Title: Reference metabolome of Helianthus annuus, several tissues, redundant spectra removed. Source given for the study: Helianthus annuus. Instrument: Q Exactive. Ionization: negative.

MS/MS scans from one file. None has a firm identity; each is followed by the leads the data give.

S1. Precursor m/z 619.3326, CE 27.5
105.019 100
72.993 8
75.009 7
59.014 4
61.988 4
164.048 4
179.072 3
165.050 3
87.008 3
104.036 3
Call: Low-mass fragments fit 105.019 C3H5O4-, 75.009 C2H3O3-, 72.993 C2HO3-. Tentative formulas, best first: C35H47N4O4S- (score 0.20, explains 76%). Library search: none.

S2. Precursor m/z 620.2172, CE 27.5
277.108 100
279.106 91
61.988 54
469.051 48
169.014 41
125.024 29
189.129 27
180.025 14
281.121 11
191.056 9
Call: Low-mass fragments fit 125.024 C6H5O3-. Formula: undetermined. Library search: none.

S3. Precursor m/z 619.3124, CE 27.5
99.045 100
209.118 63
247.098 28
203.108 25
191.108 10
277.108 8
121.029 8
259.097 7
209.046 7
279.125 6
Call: Best ion formula, uncertain: C33H47O11-. (p = 0.81).
Peak assignments: 99.045 = C5H7O2-; 121.029 = C7H5O2-; 191.108 = C12H15O2-; 203.108 = C13H15O2-; 209.046 = C10H9O5-; 209.118 = C12H17O3-; 247.098 = C14H15O4-; 277.108 = C15H17O5-; 279.125 = C15H19O5-

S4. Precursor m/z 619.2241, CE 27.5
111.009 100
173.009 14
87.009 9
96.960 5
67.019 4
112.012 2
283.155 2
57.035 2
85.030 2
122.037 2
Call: Low-mass fragments fit 111.009 C5H3O3-, 87.009 C3H3O3-. Formula: undetermined. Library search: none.

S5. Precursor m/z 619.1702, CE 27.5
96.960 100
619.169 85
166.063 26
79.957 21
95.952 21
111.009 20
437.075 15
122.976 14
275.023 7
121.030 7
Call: Low-mass fragments fit 121.030 C7H5O2-, 111.009 C5H3O3-. Formula: undetermined. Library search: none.

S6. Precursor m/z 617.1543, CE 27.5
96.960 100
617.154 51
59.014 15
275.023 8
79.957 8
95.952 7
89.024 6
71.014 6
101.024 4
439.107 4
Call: Low-mass fragments fit 89.024 C3H5O3-, 71.014 C3H3O2-, 59.014 C2H3O2-. Formula: undetermined. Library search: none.

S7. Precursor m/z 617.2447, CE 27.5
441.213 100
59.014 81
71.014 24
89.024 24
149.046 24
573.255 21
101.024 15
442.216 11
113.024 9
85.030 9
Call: Best ion formula, uncertain: C28H41O15-. (p = 0.86).
Peak assignments: 59.014 = C2H3O2-; 71.014 = C3H3O2-; 85.030 = C4H5O2-; 89.024 = C3H5O3-; 101.024 = C4H5O3-; 113.024 = C5H5O3-; 149.046 = C5H9O5-

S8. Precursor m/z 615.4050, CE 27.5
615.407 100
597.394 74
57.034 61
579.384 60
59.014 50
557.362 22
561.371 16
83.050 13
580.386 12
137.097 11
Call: Likely formula C40H56O5 ([M-H]-, ion C40H55O5-).
